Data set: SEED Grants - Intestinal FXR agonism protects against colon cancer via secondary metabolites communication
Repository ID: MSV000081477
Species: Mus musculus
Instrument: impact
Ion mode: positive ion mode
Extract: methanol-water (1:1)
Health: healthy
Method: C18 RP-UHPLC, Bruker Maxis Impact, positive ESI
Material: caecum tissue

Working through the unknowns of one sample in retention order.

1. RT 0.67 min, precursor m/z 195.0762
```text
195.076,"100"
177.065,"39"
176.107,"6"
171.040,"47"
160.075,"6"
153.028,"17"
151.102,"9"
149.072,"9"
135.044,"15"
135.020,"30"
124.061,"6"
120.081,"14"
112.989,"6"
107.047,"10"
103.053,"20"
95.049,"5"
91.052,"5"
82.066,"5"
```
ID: Likely formula C9H10N2O3 ([M+H]+, ion C9H11N2O3+).

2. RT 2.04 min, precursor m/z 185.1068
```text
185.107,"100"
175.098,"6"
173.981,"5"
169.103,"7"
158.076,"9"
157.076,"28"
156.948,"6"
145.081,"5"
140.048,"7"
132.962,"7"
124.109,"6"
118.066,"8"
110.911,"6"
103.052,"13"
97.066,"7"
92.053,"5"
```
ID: Likely formula C12H12N2 ([M+H]+, ion C12H13N2+).

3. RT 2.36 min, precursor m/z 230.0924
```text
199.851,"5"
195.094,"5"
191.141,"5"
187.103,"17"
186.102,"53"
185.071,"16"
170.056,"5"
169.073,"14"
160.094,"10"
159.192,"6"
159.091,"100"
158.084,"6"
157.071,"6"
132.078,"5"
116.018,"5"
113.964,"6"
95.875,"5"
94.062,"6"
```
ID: Ion formula probably C12H12N3O2+. Confidence 0.56.
Peaks:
- 186.102 C11H12N3+ loss of CO2
- 185.071 C11H9N2O+ loss of CH3NO
- 159.091 C10H11N2+ loss of C2HNO2

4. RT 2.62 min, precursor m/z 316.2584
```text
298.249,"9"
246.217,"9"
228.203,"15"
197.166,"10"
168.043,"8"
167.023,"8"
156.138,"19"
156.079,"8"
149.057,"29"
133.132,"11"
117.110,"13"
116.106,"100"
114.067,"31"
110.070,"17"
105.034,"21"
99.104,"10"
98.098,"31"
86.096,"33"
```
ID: Fragments with one fitting formula: 156.138 C9H18NO+, 86.096 C5H12N+. Often a marker: 86.096 (leucine or isoleucine immonium); isomers are possible.

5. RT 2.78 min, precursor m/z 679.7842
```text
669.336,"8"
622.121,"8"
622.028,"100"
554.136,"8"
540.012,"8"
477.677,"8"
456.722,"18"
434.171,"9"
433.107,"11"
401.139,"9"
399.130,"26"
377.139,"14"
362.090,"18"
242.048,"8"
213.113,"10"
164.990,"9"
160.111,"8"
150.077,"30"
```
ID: Fragments with one fitting formula: 160.111 C11H14N+, 150.077 C6H8N5+.

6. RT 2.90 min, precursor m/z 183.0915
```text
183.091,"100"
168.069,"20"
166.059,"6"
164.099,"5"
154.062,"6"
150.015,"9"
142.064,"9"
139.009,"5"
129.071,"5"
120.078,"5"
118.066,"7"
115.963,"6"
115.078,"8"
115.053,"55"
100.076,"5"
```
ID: Tentatively Harman, Cc1nccc2c1[nH]c1ccccc12 or a related isomer (C12H10N2, [M+H]+). Confidence 0.58.
Peaks:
- 183.091 C12H11N2+ (precursor)
- 168.069 C11H8N2+•
- 118.066 C8H8N+ loss of C4H3N
- 115.053 C9H7+ loss of C3H4N2
Structure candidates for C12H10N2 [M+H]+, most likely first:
- Harman, Cc1nccc2c1[nH]c1ccccc12, p=34%
- none of these, p=66%

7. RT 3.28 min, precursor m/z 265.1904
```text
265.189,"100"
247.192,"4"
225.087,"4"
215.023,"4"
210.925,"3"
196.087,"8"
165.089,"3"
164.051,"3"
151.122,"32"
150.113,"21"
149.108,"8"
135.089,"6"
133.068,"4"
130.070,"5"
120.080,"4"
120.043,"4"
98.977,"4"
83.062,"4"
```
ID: Ion formula probably C15H25N2O2+.

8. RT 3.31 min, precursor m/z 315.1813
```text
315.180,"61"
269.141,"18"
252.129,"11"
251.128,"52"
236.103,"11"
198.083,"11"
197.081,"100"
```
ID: Composition C17H23N4O2+; not identified further. A better scan would help confirm this.

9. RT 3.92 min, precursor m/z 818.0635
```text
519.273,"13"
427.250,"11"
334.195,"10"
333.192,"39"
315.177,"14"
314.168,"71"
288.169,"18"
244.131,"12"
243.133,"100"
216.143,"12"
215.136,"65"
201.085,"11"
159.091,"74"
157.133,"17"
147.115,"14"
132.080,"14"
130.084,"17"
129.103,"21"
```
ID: Fragments with one fitting formula: 159.091 C10H11N2+, 132.080 C9H10N+. Often a marker: 159.091 (tryptophan immonium); isomers are possible.

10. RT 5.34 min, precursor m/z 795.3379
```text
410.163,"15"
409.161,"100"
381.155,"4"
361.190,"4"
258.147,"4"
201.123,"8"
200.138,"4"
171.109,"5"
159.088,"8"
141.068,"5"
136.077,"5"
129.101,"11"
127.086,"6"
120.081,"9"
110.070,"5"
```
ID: Fragments with one fitting formula: 127.086 C6H11N2O+, 120.081 C8H10N+.

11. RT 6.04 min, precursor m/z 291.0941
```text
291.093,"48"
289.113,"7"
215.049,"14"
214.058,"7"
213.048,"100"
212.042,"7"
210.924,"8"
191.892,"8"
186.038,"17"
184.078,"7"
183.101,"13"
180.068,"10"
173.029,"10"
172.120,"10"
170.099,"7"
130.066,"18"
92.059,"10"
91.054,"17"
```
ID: Likely formula C18H14N2S ([M+H]+, ion C18H15N2S+). A better scan would help confirm this. Confidence 0.93.
Peaks:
- 291.093 C18H15N2S+ (precursor)
- 213.048 C12H9N2S+ loss of C6H6
- 173.029 C10H7NS+•
- 91.054 C7H7+
Structure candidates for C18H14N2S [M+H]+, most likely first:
- 2-benzyl-4-(1H-indol-3-yl)-1,3-thiazole, c1ccc(Cc2nc(-c3c[nH]c4ccccc34)cs2)cc1, p=40%
- none of these, p=60%

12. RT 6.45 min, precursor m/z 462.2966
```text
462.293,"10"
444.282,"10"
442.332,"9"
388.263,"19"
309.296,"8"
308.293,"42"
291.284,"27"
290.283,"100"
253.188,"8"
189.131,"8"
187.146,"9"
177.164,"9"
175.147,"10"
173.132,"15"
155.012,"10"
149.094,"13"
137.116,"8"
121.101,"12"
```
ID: Ion formula probably C23H45NO6P+. A better scan would help confirm this. Confidence 0.78.
Peaks:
- 462.293 C23H45NO6P+ (precursor)
- 308.293 C20H38NO+
- 290.283 C20H36N+
- 177.164 C13H21+
- 175.147 C13H19+
- 173.132 C13H17+
- 121.101 C9H13+

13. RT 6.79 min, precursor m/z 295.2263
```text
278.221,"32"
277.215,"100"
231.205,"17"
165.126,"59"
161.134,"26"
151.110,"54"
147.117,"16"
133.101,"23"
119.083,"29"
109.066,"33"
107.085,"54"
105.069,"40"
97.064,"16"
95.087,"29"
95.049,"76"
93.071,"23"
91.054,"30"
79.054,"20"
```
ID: Tentatively the lipid FA 18:3;O (C18H30O3, [M+H]+). Confidence 0.52.
Peaks:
- 277.215 C18H29O2+ loss of H2O
- 165.126 C11H17O+
- 147.117 C11H15+
- 133.101 C10H13+
- 107.085 C8H11+
- 105.069 C8H9+
- 97.064 C6H9O+
- 95.049 C6H7O+
- 91.054 C7H7+
- 79.054 C6H7+

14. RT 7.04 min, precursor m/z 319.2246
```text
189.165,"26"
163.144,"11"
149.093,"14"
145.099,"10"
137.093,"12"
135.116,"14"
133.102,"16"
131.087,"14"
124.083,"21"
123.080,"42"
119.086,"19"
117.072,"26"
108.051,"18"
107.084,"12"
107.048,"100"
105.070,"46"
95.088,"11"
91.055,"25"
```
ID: Ion formula probably C18H32NaO3+. This ion alone may not settle the call. Confidence 0.60.
Peaks:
- 149.093 C8H14NaO+
- 137.093 C7H14NaO+
- 135.116 C10H15+
- 123.080 C8H11O+
- 119.086 C9H11+
- 107.048 C7H7O+
- 105.070 C8H9+
- 91.055 C7H7+

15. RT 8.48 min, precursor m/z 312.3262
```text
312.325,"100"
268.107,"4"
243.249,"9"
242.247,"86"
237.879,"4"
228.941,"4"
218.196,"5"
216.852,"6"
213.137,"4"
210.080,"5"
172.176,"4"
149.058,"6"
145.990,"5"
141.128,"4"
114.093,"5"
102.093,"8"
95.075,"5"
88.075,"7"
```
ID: Fragments with one fitting formula: 141.128 C9H17O+, 88.075 C4H10NO+. Formula candidates: C20H42NO+, score 0.37.

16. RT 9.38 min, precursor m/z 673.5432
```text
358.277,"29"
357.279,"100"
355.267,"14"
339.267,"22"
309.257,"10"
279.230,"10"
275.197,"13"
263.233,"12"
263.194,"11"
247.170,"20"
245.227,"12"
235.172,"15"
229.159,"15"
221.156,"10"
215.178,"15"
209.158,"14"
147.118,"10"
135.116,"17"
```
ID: No annotation.

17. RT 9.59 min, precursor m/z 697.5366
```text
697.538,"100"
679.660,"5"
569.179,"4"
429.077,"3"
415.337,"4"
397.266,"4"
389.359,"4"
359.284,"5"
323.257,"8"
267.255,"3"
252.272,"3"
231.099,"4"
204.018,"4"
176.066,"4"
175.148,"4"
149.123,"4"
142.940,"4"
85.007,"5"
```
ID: Ion formula probably C42H74NaO6+. This ion alone may not settle the call.
